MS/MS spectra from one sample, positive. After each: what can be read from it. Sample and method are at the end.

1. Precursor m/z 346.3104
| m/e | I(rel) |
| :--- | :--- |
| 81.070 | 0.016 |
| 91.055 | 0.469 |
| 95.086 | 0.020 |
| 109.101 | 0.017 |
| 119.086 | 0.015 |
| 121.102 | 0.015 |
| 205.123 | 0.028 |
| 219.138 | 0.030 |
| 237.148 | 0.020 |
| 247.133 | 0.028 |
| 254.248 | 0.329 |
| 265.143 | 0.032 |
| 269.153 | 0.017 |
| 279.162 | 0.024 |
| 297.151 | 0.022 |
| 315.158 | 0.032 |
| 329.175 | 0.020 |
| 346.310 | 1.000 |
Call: [M]+ of C23H40NO; a weak lead is CC(=O)CCCCCCCCCCCC[N+](C)(C)Cc1ccccc1 or something close to it. Estimated probability 0.60. Eluted at 574 s.
Chance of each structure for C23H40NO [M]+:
  CC(=O)CCCCCCCCCCCC[N+](C)(C)Cc1ccccc1: 60%
  none of these: 40%

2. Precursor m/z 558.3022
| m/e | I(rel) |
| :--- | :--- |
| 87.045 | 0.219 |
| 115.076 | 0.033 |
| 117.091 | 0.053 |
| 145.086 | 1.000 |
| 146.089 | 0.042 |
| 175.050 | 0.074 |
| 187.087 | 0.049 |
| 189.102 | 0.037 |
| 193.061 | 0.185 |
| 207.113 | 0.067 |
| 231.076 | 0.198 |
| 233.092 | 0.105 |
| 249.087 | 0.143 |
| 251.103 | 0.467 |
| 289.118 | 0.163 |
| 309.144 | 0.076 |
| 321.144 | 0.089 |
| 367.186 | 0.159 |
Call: Low-mass fragments fit 145.086 C7H13O3+, 117.091 C6H13O2+, 87.045 C4H7O2+. Eluted at 573 s.

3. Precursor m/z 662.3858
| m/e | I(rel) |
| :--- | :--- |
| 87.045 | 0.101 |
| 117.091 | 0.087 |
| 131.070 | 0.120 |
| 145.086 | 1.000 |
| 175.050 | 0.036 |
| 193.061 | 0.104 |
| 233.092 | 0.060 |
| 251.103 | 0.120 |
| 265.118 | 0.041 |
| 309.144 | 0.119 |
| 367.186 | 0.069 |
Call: Low-mass fragments fit 145.086 C7H13O3+, 131.070 C6H11O3+, 117.091 C6H13O2+, 87.045 C4H7O2+. Eluted at 569 s.

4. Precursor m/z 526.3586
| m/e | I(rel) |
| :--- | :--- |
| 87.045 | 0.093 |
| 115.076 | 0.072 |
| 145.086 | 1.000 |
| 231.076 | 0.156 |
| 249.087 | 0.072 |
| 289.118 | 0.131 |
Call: Likely formula C25H48O10 ([M+NH4]+, ion C25H52NO10+). Estimated probability 0.75. Eluted at 572 s.

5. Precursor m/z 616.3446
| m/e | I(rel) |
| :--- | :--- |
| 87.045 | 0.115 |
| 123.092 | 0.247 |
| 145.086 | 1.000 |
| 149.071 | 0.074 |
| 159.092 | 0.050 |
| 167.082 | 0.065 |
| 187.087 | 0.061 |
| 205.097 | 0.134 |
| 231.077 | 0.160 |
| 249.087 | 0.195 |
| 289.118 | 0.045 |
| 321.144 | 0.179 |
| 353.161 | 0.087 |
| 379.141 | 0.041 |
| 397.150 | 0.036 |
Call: Low-mass fragments fit 167.082 C8H11N2O2+, 149.071 C8H9N2O+, 145.086 C7H13O3+, 123.092 C7H11N2+, 87.045 C4H7O2+. Eluted at 574 s.

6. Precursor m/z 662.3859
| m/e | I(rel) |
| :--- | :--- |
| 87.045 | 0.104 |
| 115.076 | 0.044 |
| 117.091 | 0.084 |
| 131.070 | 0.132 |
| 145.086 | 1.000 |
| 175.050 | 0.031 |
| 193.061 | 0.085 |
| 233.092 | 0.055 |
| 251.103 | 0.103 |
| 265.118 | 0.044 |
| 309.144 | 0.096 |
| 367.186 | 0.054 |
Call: Low-mass fragments fit 145.086 C7H13O3+, 131.070 C6H11O3+, 117.091 C6H13O2+, 87.045 C4H7O2+. Eluted at 575 s.

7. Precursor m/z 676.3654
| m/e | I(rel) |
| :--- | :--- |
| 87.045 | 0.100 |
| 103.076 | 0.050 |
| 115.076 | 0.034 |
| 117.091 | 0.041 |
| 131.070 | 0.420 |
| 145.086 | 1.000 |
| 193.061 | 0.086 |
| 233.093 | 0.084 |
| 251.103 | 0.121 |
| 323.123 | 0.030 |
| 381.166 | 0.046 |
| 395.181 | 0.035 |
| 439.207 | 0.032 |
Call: Low-mass fragments fit 145.086 C7H13O3+, 131.070 C6H11O3+, 103.076 C5H11O2+, 87.045 C4H7O2+. Eluted at 575 s.

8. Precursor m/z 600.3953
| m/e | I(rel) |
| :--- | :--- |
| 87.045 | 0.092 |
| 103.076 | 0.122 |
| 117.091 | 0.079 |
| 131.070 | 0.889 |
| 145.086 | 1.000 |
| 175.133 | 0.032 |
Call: Likely formula C28H54O12 ([M+NH4]+, ion C28H58NO12+). Estimated probability 0.88. Eluted at 571 s.

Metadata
Source given for the study: environmental samples
Mass spectrometer: Q Exactive
Preparation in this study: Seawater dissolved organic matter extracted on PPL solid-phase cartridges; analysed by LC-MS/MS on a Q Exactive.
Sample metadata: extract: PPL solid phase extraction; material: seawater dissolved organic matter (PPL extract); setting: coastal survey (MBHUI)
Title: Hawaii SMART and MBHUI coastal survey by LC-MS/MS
